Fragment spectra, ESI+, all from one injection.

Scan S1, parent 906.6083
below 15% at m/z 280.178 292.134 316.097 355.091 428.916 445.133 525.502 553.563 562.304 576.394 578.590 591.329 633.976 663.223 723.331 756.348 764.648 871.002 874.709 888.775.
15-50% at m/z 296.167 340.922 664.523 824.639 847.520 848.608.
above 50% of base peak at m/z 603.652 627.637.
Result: Ion formula probably C47H89NO13P+. Elutes at 1098 s.

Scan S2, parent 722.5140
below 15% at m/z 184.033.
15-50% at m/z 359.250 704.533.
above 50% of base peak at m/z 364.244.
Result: Composition C41H73NO7P+; not identified further. A better scan would help confirm this. Elutes at 1169 s.

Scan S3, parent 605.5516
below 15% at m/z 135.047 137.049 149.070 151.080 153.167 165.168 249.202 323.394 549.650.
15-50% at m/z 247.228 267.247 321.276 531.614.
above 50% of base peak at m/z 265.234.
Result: Composition C39H73O4+; not identified further. A better scan would help confirm this. Some main peaks are unassigned, so the spectrum may be mixed. Elutes at 1165 s.

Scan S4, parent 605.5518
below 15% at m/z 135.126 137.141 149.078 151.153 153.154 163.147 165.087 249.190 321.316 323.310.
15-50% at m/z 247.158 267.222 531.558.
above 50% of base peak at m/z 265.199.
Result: Composition C39H73O4+; not identified further. A better scan would help confirm this. Some main peaks are unassigned, so the spectrum may be mixed. Elutes at 1155 s.

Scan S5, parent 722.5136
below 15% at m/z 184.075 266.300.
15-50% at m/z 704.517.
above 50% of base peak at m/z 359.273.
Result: Ion formula probably C41H73NO7P+. Elutes at 1160 s.

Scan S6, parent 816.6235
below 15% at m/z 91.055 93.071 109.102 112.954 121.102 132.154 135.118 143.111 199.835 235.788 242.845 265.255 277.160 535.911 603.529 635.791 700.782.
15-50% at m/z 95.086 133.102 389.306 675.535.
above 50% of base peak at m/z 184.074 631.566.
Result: Ion formula probably C44H87N3O8P+. Another ion of the same compound would help confirm this. Elutes at 1165 s.
Fragment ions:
  m/z 675.535 C38H76O7P+
  m/z 389.306 C25H41O3+
  m/z 277.160 C20H21O+
  m/z 184.074 C5H15NO4P+
  m/z 135.118 C10H15+
  m/z 133.102 C10H13+
  m/z 121.102 C9H13+
  m/z 109.102 C8H13+
  m/z 95.086 C7H11+
  m/z 93.071 C7H9+
  m/z 91.055 C7H7+

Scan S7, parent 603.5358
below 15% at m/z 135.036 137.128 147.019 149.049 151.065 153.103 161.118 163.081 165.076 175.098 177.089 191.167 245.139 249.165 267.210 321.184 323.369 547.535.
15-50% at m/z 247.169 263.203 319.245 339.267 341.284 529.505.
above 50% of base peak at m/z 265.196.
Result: Composition C39H71O4+; not identified further. A better scan would help confirm this. Elutes at 1084 s.

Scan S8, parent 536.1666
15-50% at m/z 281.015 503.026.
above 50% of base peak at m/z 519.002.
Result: Reads as siloxane background ion. A better scan would help confirm this. Elutes at 1141 s.

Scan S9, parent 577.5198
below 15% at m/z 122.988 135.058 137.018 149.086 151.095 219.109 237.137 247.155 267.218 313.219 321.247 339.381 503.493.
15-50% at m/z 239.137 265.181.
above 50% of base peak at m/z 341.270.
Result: Ion formula probably C37H69O4+. Elutes at 1079 s.
Fragment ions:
  m/z 341.270 C20H37O4+
  m/z 265.181 C16H25O3+

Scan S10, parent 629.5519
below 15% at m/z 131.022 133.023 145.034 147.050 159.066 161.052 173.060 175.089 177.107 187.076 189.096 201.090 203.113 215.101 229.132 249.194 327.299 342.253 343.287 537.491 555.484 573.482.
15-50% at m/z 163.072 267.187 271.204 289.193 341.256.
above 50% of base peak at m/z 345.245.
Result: Ion formula probably C41H73O4+. Elutes at 1099 s.

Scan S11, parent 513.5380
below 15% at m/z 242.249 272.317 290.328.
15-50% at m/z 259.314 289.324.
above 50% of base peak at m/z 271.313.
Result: Reads as inorganic or metal-containing ion. A better scan would help confirm this. Elutes at 1207 s.

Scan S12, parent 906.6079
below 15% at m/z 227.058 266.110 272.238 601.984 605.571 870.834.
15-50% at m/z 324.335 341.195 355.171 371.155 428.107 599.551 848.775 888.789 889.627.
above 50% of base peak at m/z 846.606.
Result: Ion formula probably C47H89NO13P+. Another ion of the same compound would help confirm this. Elutes at 1133 s.

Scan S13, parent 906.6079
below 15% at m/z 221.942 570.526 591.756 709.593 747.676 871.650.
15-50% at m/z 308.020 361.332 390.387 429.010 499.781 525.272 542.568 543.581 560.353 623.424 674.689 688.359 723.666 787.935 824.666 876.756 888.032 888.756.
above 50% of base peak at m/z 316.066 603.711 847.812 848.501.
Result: Ion formula probably C47H89NO13P+. Some main peaks are unassigned, so the spectrum may be mixed. Elutes at 1107 s.

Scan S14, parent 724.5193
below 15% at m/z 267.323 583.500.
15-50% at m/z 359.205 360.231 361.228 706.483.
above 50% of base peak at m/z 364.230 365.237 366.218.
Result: Likely the lipid PE O-36:6 (C41H72NO7P, [M+H]+). What was isolated is the M+2 isotope of that ion. Elutes at 1164 s.

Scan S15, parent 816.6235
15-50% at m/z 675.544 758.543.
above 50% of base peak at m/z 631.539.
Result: Ion formula probably C44H87N3O8P+. Another ion of the same compound would help confirm this. Elutes at 1165 s.

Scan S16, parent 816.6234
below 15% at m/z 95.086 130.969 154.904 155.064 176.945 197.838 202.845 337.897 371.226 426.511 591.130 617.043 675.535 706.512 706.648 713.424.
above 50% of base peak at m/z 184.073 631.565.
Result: Ion formula probably C44H87N3O8P+. Another ion of the same compound would help confirm this. Elutes at 1174 s.
Fragment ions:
  m/z 706.648 C43H84N3O4+
  m/z 675.535 C38H76O7P+
  m/z 184.073 C5H15NO4P+
  m/z 95.086 C7H11+

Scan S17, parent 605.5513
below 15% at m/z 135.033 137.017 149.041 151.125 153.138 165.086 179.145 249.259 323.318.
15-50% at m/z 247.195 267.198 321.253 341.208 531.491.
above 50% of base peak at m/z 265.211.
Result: Ion formula probably C39H73O4+. A better scan would help confirm this. Some main peaks are unassigned, so the spectrum may be mixed. Elutes at 1175 s.

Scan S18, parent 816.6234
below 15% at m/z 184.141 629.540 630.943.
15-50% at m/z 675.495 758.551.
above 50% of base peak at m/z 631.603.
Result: Ion formula probably C44H87N3O8P+. Another ion of the same compound would help confirm this. Elutes at 1174 s.
Fragment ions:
  m/z 629.540 C36H74N2O4P+

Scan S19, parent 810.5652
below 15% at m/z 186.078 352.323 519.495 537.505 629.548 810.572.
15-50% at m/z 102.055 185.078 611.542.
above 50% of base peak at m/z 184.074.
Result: Likely formula C45H80NO9P ([M+H]+, ion C45H81NO9P+). Elutes at 1136 s.
Fragment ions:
  m/z 810.572 C45H81NO9P+ (precursor)
  m/z 611.542 C41H71O3+
  m/z 537.505 C38H65O+
  m/z 519.495 C38H63+
  m/z 184.074 C5H15NO4P+
  m/z 102.055 C4H8NO2+

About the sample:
Sample origin: Homo sapiens
Acquired on: LTQ Orbitrap Velos
This injection: material: cells; treatment: SARS-CoV-2 infection (USA-WA1/2020); strain: HEK293T-ACE2
Data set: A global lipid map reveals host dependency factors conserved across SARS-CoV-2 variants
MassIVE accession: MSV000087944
